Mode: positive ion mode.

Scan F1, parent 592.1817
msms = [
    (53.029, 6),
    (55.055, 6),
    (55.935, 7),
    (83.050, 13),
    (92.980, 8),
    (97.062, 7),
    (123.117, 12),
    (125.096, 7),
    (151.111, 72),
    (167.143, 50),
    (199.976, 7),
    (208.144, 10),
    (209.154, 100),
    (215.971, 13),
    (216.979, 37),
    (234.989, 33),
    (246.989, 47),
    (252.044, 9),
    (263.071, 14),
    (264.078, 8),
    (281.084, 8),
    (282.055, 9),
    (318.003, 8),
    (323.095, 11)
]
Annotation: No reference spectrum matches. Formula: undetermined. Fragments with one fitting formula: 125.096 C8H13O+, 123.117 C9H15+, 83.050 C5H7O+, 55.055 C4H7+. Eluted at 77 s.

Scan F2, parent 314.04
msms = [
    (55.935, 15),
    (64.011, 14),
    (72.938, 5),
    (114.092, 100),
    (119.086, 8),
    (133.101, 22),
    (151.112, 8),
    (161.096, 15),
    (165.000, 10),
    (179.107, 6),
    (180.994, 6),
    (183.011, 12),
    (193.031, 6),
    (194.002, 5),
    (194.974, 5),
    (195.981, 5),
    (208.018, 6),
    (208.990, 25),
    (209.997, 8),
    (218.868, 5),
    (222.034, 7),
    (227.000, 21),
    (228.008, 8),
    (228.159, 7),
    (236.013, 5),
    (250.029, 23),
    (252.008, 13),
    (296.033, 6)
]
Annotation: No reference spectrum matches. Formula: undetermined. Eluted at 135 s.

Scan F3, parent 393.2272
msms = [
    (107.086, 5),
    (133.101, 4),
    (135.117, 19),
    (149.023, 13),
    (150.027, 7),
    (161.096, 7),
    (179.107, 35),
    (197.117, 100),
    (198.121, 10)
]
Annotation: Possibly a dimer of the ion at 197.117. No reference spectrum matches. Formula: undetermined. Eluted at 135 s.

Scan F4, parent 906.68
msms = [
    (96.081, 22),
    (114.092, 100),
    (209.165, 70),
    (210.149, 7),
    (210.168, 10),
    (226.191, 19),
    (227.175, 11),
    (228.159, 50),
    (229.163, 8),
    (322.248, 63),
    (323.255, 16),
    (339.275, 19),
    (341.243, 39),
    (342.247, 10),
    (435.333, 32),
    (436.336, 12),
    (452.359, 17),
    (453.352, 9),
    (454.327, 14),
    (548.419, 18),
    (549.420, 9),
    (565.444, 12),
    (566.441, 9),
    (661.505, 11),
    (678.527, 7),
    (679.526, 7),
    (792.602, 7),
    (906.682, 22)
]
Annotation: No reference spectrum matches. Formula: undetermined. Fragments with one fitting formula: 114.092 C6H12NO+, 96.081 C6H10N+. Eluted at 149 s.

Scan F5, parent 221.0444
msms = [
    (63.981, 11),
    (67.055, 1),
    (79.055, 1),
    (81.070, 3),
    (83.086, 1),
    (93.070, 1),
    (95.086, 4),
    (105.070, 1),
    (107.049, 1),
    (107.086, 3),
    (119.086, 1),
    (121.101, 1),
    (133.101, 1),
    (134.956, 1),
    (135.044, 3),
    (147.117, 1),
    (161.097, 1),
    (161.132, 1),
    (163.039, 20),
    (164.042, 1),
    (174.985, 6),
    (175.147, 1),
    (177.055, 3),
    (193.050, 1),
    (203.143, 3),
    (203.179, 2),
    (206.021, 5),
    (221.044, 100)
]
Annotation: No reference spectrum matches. Formula: undetermined. Fragments with one fitting formula: 107.049 C7H7O+, 79.055 C6H7+, 67.055 C5H7+. Eluted at 185 s.

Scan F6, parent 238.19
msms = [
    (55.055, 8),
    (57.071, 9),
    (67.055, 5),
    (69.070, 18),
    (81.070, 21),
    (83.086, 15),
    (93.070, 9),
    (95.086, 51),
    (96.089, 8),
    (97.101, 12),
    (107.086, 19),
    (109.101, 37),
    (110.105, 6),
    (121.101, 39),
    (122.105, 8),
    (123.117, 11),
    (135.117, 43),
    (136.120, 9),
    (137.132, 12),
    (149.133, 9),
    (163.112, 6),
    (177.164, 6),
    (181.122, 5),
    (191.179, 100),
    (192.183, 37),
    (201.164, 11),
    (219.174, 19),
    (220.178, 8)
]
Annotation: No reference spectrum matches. Formula: undetermined. Fragments with one fitting formula: 163.112 C11H15O+, 149.133 C11H17+, 137.132 C10H17+, 123.117 C9H15+, 109.101 C8H13+, 107.086 C8H11+, 97.101 C7H13+, 95.086 C7H11+, 93.070 C7H9+, 83.086 C6H11+, 81.070 C6H9+, 69.070 C5H9+, 57.071 C4H9+, 55.055 C4H7+. Eluted at 362 s.

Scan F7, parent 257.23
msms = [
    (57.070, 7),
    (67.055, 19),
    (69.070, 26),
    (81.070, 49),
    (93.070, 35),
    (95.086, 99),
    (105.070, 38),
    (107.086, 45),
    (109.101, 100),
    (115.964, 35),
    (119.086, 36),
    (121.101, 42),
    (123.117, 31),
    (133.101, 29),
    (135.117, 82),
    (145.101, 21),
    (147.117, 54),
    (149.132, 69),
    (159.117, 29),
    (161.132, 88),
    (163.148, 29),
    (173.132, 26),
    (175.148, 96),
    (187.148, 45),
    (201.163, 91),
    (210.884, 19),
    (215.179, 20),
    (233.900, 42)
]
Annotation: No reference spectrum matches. Formula: undetermined. Fragments with one fitting formula: 69.070 C5H9+, 57.070 C4H9+. Eluted at 364 s.

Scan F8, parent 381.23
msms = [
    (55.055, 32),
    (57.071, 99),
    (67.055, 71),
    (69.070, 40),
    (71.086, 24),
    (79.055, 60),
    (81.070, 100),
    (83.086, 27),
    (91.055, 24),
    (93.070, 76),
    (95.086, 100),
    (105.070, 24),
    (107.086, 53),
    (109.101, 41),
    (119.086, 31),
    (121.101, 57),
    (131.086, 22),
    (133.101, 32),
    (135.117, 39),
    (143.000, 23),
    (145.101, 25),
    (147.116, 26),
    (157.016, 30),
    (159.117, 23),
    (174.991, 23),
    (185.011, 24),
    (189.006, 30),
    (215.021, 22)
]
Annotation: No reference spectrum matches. Formula: undetermined. Fragments with one fitting formula: 159.117 C12H15+, 145.101 C11H13+, 131.086 C10H11+, 119.086 C9H11+, 109.101 C8H13+, 107.086 C8H11+, 105.070 C8H9+, 95.086 C7H11+, 93.070 C7H9+, 91.055 C7H7+, 83.086 C6H11+, 81.070 C6H9+, 79.055 C6H7+, 71.086 C5H11+, 69.070 C5H9+, 67.055 C5H7+. Often a marker: 91.055 (benzyl or tropylium); isomers are possible. Eluted at 393 s.

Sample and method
Organism or sample type: Euphorbiaceae
Mass spectrometer: Q-Exactive Plus
Preparation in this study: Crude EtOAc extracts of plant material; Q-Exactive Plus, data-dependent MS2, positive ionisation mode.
Method: Q-Exactive Plus, ddMS2, positive mode
Setting: New Caledonia
Extract: ethyl acetate
Material: plant crude extract
Project: New Caledonian Euphorbiaceae part1
